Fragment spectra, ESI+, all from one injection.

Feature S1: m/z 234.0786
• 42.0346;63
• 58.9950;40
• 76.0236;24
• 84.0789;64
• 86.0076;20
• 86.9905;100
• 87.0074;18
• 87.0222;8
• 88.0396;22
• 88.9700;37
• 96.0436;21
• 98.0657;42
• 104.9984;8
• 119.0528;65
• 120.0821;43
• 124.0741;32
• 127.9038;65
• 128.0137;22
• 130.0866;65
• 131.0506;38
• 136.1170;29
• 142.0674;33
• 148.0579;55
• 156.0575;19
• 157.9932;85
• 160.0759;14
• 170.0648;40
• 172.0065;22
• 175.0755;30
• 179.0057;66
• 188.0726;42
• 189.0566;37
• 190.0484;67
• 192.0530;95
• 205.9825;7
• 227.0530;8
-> Tentative composition C9H16NO4S+.

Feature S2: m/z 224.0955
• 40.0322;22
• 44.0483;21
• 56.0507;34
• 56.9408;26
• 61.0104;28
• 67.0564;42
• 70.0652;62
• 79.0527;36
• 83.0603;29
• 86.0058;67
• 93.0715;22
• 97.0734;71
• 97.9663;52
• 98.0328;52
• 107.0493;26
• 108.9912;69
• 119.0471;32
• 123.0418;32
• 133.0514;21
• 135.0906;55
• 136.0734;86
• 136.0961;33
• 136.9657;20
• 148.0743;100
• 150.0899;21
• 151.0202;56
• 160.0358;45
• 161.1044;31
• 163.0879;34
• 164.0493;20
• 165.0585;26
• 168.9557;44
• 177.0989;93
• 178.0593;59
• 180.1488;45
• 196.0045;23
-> By mass alone: 136.0961 C5H14NO3+, 83.0603 C4H7N2+, 70.0652 C4H8N+. Possible markers: 70.0652 (proline immonium).

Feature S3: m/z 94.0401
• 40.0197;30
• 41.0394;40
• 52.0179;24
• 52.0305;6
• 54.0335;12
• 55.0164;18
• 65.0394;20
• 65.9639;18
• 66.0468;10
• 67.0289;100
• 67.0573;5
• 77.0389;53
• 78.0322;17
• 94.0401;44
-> Tentative composition C4H4N3+. The call may need more than this one scan.

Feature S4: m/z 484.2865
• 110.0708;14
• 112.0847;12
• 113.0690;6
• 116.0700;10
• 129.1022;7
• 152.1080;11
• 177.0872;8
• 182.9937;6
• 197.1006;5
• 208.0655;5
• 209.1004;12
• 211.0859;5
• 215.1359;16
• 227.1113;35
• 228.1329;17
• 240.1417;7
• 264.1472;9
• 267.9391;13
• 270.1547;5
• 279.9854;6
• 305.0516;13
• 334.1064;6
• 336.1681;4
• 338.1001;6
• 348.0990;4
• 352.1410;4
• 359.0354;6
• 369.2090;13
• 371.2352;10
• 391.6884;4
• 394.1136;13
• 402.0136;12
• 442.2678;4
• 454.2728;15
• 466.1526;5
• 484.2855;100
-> By mass alone: 129.1022 C6H13N2O+, 116.0700 C5H10NO2+, 110.0708 C5H8N3+. Possible markers: 110.0708 (histidine immonium).

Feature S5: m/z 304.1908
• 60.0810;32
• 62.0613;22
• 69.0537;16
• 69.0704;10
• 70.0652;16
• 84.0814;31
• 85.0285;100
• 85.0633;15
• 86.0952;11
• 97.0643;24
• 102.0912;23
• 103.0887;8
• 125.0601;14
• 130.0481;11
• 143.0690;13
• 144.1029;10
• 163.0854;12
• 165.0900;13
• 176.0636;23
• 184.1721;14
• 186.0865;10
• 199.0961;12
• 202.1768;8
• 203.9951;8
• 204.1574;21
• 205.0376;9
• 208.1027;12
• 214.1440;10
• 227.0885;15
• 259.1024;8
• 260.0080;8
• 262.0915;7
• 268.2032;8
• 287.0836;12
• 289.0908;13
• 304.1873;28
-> Tentative composition C18H26NO3+. Confidence 0.57.
Peak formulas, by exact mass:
  60.0810 C3H10N+
  69.0704 C5H9+
  70.0652 C4H8N+
  84.0814 C5H10N+
  85.0285 C4H5O2+
  97.0643 C6H9O+
  102.0912 C5H12NO+
  125.0601 C7H9O2+ (C11H17NO lost)
  165.0900 C10H13O2+ (C8H13NO lost)
  214.1440 C11H20NO3+ (C7H6 lost)
  304.1873 C18H26NO3+ precursor

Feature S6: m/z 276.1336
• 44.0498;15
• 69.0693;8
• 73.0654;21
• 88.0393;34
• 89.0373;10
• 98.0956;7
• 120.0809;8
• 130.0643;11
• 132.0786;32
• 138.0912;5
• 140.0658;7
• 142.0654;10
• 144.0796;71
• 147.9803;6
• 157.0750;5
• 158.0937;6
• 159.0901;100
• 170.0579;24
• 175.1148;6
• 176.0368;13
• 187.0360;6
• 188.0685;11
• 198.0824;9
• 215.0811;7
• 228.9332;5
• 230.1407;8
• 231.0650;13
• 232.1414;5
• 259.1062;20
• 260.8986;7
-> C14H18N3O3+; most likely C14H17N3O3 as [M+H]+. No structure assigned. Likely class: Carboxylic acids and derivatives. Confidence 0.97.
Possible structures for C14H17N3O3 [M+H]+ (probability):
  tryptophylalanine, CC(NC(=O)C(N)Cc1c[nH]c2ccccc12)C(=O)O (38%)
  Alanyl-tryptophan, CC(N)C(=O)NC(Cc1c[nH]c2ccccc12)C(=O)O (8%)
  NC(Cc1c[nH]c2ccccc12)C(=O)NCCC(=O)O (5%)
  other (49%)
Peak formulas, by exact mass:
  44.0498 C2H6N+
  69.0693 C5H9+
  73.0654 C4H9O+
  88.0393 C3H6NO2+ (C11H12N2O lost)
  98.0956 C6H12N+ (C8H6N2O3 lost)
  120.0809 C8H10N+ (C6H8N2O3 lost)
  130.0643 C9H8N+ (C5H10N2O3 lost)
  138.0912 C8H12NO+ (C6H6N2O2 lost)
  142.0654 C10H8N+ (C4H10N2O3 lost)
  144.0796 C10H10N+ (C4H8N2O3 lost)
  157.0750 C10H9N2+ (C4H9NO3 lost)
  215.0811 C12H11N2O2+ (C2H7NO lost)
  259.1062 C14H15N2O3+ (NH3 lost)

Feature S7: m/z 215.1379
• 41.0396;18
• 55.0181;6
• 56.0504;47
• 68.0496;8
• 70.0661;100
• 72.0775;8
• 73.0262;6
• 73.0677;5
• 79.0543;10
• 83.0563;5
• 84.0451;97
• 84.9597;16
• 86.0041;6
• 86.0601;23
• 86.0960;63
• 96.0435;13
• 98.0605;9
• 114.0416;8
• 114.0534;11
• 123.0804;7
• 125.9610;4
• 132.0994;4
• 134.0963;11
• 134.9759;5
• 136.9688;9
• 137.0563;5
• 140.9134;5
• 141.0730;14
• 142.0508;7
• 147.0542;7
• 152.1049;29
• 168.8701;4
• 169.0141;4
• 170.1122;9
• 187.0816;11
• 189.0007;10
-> C10H19N2O3+; most likely C10H18N2O3 as [M+H]+. No structure assigned. This scan alone may not settle the call. Confidence 0.75.
Peak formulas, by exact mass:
  55.0181 C3H3O+ (C7H16N2O2 lost)
  56.0504 C3H6N+ (C7H13NO3 lost)
  68.0496 C4H6N+ (C6H13NO3 lost)
  79.0543 C6H7+ (C4H12N2O3 lost)
  84.0451 C4H6NO+ (C6H13NO2 lost)
  86.0601 C4H8NO+ (C6H11NO2 lost)
  86.0960 C5H12N+ (C5H7NO3 lost)
  96.0435 C5H6NO+ (C5H13NO2 lost)
  98.0605 C5H8NO+ (C5H11NO2 lost)
  123.0804 C8H11O+ (C2H8N2O2 lost)
  134.0963 C9H12N+ (CH7NO3 lost)

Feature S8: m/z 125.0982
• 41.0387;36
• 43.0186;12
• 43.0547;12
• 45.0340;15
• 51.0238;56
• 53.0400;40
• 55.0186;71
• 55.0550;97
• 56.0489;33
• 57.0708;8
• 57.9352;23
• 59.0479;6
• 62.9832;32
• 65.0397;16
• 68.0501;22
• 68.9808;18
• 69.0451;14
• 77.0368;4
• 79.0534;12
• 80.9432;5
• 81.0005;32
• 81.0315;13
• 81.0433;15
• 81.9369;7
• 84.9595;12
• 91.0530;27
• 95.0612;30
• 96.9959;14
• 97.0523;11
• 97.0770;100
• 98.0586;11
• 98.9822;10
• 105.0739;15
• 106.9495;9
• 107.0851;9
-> By mass alone: 55.0550 C4H7+, 45.0340 C2H5O+, 43.0547 C3H7+, 41.0387 C3H5+.

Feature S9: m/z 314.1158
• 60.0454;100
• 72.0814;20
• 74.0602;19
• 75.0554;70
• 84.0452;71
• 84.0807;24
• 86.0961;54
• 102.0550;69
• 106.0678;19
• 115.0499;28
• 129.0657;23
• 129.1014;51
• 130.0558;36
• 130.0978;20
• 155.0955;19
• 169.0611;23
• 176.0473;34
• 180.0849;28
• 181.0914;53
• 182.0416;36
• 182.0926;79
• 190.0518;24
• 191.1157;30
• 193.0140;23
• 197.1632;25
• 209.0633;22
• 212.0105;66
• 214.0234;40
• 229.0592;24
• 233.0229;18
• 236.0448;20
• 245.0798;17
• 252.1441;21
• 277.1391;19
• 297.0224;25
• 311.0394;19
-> By mass alone: 129.0657 C5H9N2O2+, 115.0499 C4H7N2O2+, 102.0550 C4H8NO2+, 86.0961 C5H12N+, 84.0807 C5H10N+, 75.0554 C2H7N2O+, 74.0602 C3H8NO+, 72.0814 C4H10N+. Possible markers: 86.0961 (leucine or isoleucine immonium), 84.0807 (lysine or pipecolate immonium).

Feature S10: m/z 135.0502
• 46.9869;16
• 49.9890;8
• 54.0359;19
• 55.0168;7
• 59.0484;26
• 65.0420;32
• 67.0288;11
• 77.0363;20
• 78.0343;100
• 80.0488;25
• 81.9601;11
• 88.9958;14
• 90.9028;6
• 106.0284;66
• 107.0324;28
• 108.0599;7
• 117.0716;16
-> By mass alone: 80.0488 C5H6N+, 67.0288 C3H3N2+, 59.0484 C3H7O+.

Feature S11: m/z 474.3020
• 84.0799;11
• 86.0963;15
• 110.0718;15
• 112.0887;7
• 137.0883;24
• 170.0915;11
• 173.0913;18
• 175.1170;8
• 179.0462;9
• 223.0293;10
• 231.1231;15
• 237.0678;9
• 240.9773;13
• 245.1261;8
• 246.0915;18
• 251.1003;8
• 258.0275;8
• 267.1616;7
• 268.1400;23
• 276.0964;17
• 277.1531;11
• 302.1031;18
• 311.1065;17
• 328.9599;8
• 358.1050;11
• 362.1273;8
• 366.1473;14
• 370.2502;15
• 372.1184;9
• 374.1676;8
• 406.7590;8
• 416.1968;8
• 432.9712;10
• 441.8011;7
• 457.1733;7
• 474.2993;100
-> By mass alone: 173.0913 C7H13N2O3+, 170.0915 C7H12N3O2+, 86.0963 C5H12N+, 84.0799 C5H10N+. Possible markers: 86.0963 (leucine or isoleucine immonium), 84.0799 (lysine or pipecolate immonium).

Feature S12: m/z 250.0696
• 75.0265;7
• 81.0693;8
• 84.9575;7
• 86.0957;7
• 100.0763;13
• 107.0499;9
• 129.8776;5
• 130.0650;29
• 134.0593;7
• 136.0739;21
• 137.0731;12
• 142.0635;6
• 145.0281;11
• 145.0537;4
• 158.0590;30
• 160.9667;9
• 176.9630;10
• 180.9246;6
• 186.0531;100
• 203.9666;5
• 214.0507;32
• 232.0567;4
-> Tentative composition C12H12NO5+.

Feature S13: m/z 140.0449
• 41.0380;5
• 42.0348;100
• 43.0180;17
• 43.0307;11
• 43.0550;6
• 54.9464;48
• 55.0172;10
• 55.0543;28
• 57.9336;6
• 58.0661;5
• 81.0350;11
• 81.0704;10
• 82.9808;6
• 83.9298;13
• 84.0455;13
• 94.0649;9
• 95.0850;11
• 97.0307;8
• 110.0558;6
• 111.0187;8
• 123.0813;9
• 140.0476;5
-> By mass alone: 111.0187 C4H3N2O2+, 55.0172 C3H3O+, 43.0180 C2H3O+.

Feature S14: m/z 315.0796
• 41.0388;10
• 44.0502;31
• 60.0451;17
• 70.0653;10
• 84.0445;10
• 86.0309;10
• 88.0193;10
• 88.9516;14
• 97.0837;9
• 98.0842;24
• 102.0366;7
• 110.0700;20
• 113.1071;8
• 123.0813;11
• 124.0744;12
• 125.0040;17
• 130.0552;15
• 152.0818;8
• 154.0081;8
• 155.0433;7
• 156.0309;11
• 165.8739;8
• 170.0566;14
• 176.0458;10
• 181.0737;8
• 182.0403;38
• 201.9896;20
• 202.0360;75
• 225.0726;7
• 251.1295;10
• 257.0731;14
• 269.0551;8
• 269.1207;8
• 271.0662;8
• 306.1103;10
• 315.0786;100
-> By mass alone: 113.1071 C6H13N2+, 84.0445 C4H6NO+, 70.0653 C4H8N+, 60.0451 C2H6NO+, 44.0502 C2H6N+, 41.0388 C3H5+.

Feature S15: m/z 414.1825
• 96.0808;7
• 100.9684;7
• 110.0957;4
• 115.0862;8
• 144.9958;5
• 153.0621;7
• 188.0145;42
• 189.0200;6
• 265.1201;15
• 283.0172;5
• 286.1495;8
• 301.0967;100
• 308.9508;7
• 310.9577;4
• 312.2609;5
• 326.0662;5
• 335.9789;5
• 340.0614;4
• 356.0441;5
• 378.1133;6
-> By mass alone: 115.0862 C5H11N2O+, 96.0808 C6H10N+.

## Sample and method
Source: Homo sapiens
Instrument: 6545 Q-TOF LC/MS
Data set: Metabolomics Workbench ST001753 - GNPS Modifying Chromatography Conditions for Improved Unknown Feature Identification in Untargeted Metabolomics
Tags: GNPS
